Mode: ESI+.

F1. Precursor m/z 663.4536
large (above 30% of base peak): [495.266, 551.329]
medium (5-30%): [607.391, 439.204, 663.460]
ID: Mass differences fit C4H8 to 607.391. [M+H]+ of C42H63O4P, probably Tris(2,4-di-tert-butylphenyl)phosphate, CC(C)(C)c1ccc(OP(=O)(Oc2ccc(C(C)(C)C)cc2C(C)(C)C)Oc2ccc(C(C)(C)C)cc2C(C)(C)C)c(C(C)(C)C)c1. Class: Organic phosphoric acids and derivatives. Observed at 89.5 min.
Possible structures for C42H63O4P [M+H]+ (probability): Tris(2,4-di-tert-butylphenyl)phosphate, CC(C)(C)c1ccc(OP(=O)(Oc2ccc(C(C)(C)C)cc2C(C)(C)C)Oc2ccc(C(C)(C)C)cc2C(C)(C)C)c(C(C)(C)C)c1 (0.80); tris(3,5-ditert-butylphenyl) phosphate, CC(C)(C)c1cc(OP(=O)(Oc2cc(C(C)(C)C)cc(C(C)(C)C)c2)Oc2cc(C(C)(C)C)cc(C(C)(C)C)c2)cc(C(C)(C)C)c1 (0.04); not listed (0.16)

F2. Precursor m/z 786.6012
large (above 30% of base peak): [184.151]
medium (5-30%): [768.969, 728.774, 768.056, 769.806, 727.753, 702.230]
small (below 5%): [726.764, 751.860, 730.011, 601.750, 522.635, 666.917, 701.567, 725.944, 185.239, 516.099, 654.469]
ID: Best ion formula, uncertain: C44H85NO8P+. Much of the strong signal is not assigned to this ion. Observed at 89.7 min.

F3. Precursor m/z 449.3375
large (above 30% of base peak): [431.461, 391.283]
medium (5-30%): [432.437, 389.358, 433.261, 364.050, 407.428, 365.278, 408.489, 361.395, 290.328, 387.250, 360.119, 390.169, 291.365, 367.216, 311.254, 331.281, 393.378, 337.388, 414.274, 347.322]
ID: Best ion formula, uncertain: C26H45N2O4+. A better scan would help confirm this. Observed at 89.9 min.

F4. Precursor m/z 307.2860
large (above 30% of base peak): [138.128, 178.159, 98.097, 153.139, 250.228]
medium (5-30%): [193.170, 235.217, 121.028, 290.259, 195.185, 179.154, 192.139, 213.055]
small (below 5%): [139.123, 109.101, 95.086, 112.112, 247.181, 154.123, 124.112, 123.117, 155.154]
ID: Tentatively CCC1CC(=NN=C2CC(C)(C)NC(C)(C)C2)CC(C)(C)N1 or a related isomer (C18H34N4, [M+H]+). Observed at 89.7 min.
Possible structures for C18H34N4 [M+H]+ (probability): CC1(C)CC(=NN=C2CC(C)(C)NC(C)(C)C2)CC(C)(C)N1 (0.22); CCC1CC(=NN=C2CC(C)(C)NC(C)(C)C2)CC(C)(C)N1 (0.09); not listed (0.69)

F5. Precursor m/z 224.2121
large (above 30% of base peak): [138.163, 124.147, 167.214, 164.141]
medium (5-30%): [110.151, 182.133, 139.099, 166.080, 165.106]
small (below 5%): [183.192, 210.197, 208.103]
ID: Ion formula C13H26N3+; adduct and structure open. A better scan would help confirm this. Much of the strong signal is not assigned to this ion. Observed at 89.3 min.

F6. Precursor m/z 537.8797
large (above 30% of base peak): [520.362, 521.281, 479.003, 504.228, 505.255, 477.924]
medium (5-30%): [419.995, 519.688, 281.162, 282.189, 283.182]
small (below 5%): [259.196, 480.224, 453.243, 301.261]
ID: Likely inorganic or metal-containing ion. A better scan would help confirm this. Observed at 89.8 min.

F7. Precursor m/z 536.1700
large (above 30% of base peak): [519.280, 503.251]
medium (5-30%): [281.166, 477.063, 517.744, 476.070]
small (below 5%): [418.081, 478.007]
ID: Likely siloxane background ion. A better scan would help confirm this. Observed at 89.8 min.

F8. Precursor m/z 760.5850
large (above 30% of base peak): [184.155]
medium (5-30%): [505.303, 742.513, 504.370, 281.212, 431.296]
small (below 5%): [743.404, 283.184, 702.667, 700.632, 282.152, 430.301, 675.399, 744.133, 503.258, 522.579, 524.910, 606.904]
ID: Ion formula C42H83NO8P+; adduct and structure open. A better scan would help confirm this. Much of the strong signal is not assigned to this ion. Observed at 89.4 min.

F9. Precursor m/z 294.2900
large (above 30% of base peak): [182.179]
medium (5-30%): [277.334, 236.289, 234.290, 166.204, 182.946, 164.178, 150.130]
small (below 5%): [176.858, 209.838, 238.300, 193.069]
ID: C18H36N3+; most likely C18H35N3 as [M+H]+. No structure assigned. A better scan would help confirm this. Observed at 89.4 min.

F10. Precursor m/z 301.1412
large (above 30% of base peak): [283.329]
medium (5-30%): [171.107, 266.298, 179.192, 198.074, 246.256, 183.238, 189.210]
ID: Best ion formula, uncertain: C16H22NaO4+. Observed at 89.3 min.

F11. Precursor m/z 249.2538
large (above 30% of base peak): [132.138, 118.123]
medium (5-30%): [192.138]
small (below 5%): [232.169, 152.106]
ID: By mass alone: 132.138 C7H18NO+, 118.123 C6H16NO+. No formula scored well. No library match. Observed at 89.3 min.

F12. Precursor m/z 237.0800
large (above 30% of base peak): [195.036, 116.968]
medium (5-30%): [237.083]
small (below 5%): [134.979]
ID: Probably not a sample metabolite as such: calcium adduct ion, CaC8H21O3S+. Observed at 89.3 min.

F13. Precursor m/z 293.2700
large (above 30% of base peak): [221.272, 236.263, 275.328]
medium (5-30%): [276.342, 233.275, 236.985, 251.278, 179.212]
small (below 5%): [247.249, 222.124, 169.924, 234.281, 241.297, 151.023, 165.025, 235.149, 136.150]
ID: Ion formula C17H33N4+; adduct and structure open. A better scan would help confirm this. Much of the strong signal is not assigned to this ion. Observed at 89.5 min.

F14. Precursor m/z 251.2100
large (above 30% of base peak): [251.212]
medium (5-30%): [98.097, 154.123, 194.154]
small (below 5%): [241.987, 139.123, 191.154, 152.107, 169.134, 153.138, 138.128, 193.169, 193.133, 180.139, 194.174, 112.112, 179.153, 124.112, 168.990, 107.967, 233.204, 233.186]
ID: By mass alone: 153.138 C9H17N2+, 139.123 C8H15N2+, 98.097 C6H12N+. Tentative formulas, best first: C15H27N2O+ (score 0.71, explains 81%). The first would be C15H26N2O as [M+H]+. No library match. Observed at 90.0 min.

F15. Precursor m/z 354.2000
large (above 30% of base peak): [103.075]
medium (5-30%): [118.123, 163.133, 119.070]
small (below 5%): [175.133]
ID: By mass alone: 163.133 C8H19O3+, 119.070 C5H11O3+, 118.123 C6H16NO+. Tentative formulas, best first: C17H28N3O5+ (score 0.11, explains 100%). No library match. Observed at 89.5 min.

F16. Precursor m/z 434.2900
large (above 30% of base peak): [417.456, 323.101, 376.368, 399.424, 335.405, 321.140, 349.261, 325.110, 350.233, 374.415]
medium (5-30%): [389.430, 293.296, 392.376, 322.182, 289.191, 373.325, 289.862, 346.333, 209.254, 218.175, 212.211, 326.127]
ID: Best ion formula, uncertain: C25H40NO5+. Much of the strong signal is not assigned to this ion. Observed at 89.6 min.

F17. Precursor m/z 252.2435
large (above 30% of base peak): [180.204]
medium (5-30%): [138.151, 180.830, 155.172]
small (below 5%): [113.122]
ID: Ion formula C15H30N3+; adduct and structure open. A better scan would help confirm this. Much of the strong signal is not assigned to this ion. Observed at 89.9 min.

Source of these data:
Sample origin: Homo sapiens
Instrument: LTQ Orbitrap Velos
Treatment: mock infection
Method: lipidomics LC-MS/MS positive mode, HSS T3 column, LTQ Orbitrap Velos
Material: primary human airway epithelial cells
Time: 12 h
Title: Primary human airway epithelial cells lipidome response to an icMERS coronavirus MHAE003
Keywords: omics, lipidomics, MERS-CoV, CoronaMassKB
